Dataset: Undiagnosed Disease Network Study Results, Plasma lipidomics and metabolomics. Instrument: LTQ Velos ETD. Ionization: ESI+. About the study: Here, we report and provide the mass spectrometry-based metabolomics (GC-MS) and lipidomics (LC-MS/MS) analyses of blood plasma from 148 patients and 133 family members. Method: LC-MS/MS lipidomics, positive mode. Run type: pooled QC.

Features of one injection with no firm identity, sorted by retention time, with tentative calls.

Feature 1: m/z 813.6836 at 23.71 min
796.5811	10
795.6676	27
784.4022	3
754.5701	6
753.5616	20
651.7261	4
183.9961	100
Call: Ion formula probably C47H94N2O6P+. This scan alone may not settle the call.

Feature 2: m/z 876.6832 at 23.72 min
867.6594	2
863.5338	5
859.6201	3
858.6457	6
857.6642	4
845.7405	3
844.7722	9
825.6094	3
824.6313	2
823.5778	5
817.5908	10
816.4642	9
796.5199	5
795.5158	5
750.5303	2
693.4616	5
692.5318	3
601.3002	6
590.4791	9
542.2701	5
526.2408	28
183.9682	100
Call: Ion formula probably C52H95NO7P+. This scan alone may not settle the call. Much of the strong signal is not assigned to this ion.

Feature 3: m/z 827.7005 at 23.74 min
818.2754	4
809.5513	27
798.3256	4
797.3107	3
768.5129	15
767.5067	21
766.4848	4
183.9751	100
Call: Ion formula probably C48H96N2O6P+. This scan alone may not settle the call.

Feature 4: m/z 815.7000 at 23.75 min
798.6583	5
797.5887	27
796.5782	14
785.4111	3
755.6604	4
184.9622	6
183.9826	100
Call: Ion formula probably C47H96N2O6P+. Much of the strong signal is not assigned to this ion.

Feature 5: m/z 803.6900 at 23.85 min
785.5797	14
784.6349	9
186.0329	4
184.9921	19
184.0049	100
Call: Ion formula probably C46H94N2O6P+. The selected precursor is its M+2 isotope peak.

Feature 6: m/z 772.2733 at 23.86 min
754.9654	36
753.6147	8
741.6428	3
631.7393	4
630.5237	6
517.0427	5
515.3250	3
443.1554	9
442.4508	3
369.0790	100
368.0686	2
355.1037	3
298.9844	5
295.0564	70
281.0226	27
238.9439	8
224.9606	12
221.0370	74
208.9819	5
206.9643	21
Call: Likely siloxane background ion. This scan alone may not settle the call. (p = 0.93)

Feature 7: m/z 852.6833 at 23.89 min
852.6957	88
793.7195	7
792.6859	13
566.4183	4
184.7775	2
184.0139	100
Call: Ion formula probably C50H95NO7P+. This scan alone may not settle the call. (p = 0.77)

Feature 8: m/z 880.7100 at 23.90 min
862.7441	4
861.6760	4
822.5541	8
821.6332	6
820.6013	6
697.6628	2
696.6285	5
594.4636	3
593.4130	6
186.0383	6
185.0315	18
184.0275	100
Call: Ion formula probably C52H99NO7P+. This scan alone may not settle the call. (p = 0.80).
Fragment ions: 184.0275 C8H9O3P+• | 696.6285 C46H82NO3+

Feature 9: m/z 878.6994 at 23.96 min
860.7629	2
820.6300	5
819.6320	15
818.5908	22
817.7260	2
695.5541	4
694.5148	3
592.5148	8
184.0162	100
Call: Probably PC O-44:5, C52H96NO7P, as [M+H]+. This scan alone may not settle the call. (p = 0.73).
Fragment ions: 184.0162 C7H7NO3P+

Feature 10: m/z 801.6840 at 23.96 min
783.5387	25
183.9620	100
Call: Ion formula probably C46H94N2O6P+. Much of the strong signal is not assigned to this ion.

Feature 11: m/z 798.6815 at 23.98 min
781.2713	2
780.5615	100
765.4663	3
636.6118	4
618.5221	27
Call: Ion formula C47H92NO8+; adduct and structure open. This scan alone may not settle the call.

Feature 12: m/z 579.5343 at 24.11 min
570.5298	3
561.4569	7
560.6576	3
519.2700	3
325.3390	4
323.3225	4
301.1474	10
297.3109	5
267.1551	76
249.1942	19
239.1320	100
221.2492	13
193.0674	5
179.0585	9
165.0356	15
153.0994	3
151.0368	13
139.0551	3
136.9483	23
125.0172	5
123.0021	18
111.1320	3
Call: Ion formula C37H71O4+; adduct and structure open. This scan alone may not settle the call. Much of the strong signal is not assigned to this ion.

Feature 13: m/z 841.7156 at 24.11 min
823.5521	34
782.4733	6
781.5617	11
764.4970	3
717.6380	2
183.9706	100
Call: Ion formula probably C49H98N2O6P+. This scan alone may not settle the call. Much of the strong signal is not assigned to this ion.

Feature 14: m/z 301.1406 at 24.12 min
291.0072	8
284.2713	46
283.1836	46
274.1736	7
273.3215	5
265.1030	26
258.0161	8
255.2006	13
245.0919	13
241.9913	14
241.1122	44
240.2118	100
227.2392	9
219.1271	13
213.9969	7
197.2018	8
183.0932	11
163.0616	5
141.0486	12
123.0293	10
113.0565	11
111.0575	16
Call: Ion formula C16H22NaO4+; adduct and structure open. This ion alone may not settle the call. Much of the strong signal is not assigned to this ion.

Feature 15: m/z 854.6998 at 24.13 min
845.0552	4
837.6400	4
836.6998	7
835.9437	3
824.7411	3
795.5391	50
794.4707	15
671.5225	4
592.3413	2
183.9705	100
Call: Ion formula probably C50H97NO7P+. This scan alone may not settle the call. Much of the strong signal is not assigned to this ion.
